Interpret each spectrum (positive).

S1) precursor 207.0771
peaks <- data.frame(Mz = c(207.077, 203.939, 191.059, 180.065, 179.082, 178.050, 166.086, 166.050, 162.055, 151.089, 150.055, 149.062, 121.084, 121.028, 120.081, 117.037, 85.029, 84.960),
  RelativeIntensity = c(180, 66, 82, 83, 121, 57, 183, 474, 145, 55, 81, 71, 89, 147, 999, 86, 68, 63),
  assignment = c("C10H11N2O3+ (precursor)", NA, NA, "C9H10NO3+ loss of HCN", "C9H11N2O2+ loss of CO", "C9H8NO3+ loss of CH3N", NA, "C8H8NO3+ loss of C2H3N", "C9H8NO2+ loss of CH3NO", NA, "C8H8NO2+ loss of C2H3NO", NA, NA, "C7H5O2+ loss of C3H6N2O", "C8H10N+ loss of C2HNO3", NA, "C4H5O2+ loss of C6H6N2O", NA))
Interpretation: Tentative composition C10H11N2O3+. A better scan would help confirm this. Confidence 0.66. It comes off at 0.5 min.

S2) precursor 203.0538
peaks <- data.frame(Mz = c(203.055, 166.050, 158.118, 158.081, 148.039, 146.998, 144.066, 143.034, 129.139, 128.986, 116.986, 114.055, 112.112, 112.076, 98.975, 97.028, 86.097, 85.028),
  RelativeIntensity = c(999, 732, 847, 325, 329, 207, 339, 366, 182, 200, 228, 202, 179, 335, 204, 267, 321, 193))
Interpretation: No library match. No confident formula. Mass differences fit C2H4O2 to 143.034. Low-mass fragments fit 85.028 C4H5O2+. It comes off at 0.5 min.

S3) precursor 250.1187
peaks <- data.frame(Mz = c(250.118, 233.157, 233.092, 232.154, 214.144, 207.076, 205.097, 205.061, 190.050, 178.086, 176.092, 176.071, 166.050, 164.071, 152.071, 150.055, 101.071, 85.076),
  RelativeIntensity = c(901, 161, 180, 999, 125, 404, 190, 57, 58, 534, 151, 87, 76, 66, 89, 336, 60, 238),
  assignment = c("C12H16N3O3+ (precursor)", NA, "C12H13N2O3+ loss of NH3", NA, NA, "C10H11N2O3+ loss of C2H5N", "C11H13N2O2+ loss of CH3NO", "C10H9N2O3+ loss of C2H7N", "C10H8NO3+ loss of C2H8N2", "C10H12NO2+ loss of C2H4N2O", NA, "C10H10NO2+ loss of C2H6N2O", "C8H8NO3+ loss of C4H8N2", "C9H10NO2+ loss of C3H6N2O", "C8H10NO2+ loss of C4H6N2O", "C8H8NO2+ loss of C4H8N2O", "C4H9N2O+ loss of C8H7NO2", "C4H9N2+ loss of C8H7NO3"))
Interpretation: Likely formula C12H15N3O3 ([M+H]+, ion C12H16N3O3+). Confidence 0.77. It comes off at 0.5 min.

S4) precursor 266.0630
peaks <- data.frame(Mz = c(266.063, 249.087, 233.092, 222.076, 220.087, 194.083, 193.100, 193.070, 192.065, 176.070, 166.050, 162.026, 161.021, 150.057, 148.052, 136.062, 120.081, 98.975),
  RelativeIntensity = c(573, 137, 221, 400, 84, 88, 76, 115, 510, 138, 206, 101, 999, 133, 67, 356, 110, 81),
  assignment = c("C10H13NNaO6+ (precursor)", NA, NA, NA, NA, NA, NA, NA, "C10H10NO3+ loss of H3NaO3", NA, "C8H8NO3+ loss of C2H5NaO3", NA, "C7H6NaO3+ loss of C3H7NO3", NA, NA, NA, "C8H10N+ loss of C2H3NaO6", NA))
Interpretation: Tentative composition C10H13NNaO6+. Confidence 0.56. It comes off at 0.5 min.

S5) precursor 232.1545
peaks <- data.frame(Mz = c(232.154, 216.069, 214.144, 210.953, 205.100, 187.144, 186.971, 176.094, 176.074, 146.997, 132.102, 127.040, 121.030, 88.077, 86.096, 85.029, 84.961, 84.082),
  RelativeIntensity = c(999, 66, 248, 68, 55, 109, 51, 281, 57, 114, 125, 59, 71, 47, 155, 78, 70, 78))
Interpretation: The ion is C11H22NO4+. A better scan would help confirm this. It comes off at 0.5 min.

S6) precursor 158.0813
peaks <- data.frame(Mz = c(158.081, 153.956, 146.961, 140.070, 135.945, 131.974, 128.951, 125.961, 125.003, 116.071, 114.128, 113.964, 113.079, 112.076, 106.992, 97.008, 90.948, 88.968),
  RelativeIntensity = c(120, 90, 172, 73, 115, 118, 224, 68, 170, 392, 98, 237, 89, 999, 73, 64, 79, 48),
  assignment = c("C7H12NO3+ (precursor)", NA, NA, "C7H10NO2+ loss of H2O", NA, NA, NA, NA, NA, "C5H10NO2+ loss of C2H2O", NA, NA, NA, "C6H10NO+ loss of CH2O2", NA, NA, NA, NA))
Interpretation: [M+H]+ of C7H11NO3; a weak lead is N-acetylproline, CC(=O)N1CCCC1C(=O)O or something close to it. Confidence 0.52. It comes off at 0.6 min.
Possible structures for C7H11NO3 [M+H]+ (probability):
- N-acetylproline, CC(=O)N1CCCC1C(=O)O (0.48)
- none of these (0.52)

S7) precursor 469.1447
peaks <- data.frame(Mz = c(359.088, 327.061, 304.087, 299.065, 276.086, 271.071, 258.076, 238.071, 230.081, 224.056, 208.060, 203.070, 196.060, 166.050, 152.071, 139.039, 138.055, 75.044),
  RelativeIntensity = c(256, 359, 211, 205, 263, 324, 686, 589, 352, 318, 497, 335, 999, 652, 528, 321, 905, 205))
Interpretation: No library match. Candidate ion formulas, none certain: C20H25N2O11+ (92% of fragment height). Top candidate: [M+H]+ of C20H24N2O11. Assuming C20H25N2O11+: assigned ions: 359.088 C17H15N2O7+, 304.087 C8H18NO11+, 276.086 C14H14NO5+, 271.071 C14H11N2O4+, 258.076 C14H12NO4+, 238.071 C11H12NO5+, 230.081 C13H12NO3+, 224.056 C10H10NO5+, 208.060 C10H10NO4+, 203.070 C12H11O3+, 196.060 C9H10NO4+, 166.050 C8H8NO3+, 152.071 C8H10NO2+, 139.039 C7H7O3+, 138.055 C7H8NO2+, 75.044 C3H7O2+. It comes off at 0.6 min.

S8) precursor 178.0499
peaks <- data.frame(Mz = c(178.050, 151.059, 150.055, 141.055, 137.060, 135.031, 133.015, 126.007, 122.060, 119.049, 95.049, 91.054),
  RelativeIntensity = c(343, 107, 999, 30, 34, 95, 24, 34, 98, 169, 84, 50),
  assignment = c("C9H8NO3+ (precursor)", NA, "C8H8NO2+ loss of CO", NA, NA, NA, NA, NA, "C7H8NO+ loss of C2O2", "C8H7O+ loss of CHNO2", "C6H7O+ loss of C3HNO2", "C7H7+ loss of C2HNO3"))
Interpretation: Likely formula C9H7NO3 ([M+H]+, ion C9H8NO3+). Confidence 0.80. It comes off at 0.6 min.
Possible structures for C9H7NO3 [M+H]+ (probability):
- 5-Methoxyisatin, COc1ccc2c(c1)C(=O)C(=O)N2 (0.18)
- none of these (0.82)

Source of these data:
Organism or sample type: Zea mays
Mass spectrometer: Q-Exactive
Preparation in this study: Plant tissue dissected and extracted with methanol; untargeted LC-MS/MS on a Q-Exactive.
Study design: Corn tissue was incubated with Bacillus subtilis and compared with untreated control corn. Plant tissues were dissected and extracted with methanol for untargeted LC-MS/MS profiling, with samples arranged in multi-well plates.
Material: corn plant tissue
Extract: methanol
Treatment: untreated control
Project: Corn-Bacillus Interaction V
Tags: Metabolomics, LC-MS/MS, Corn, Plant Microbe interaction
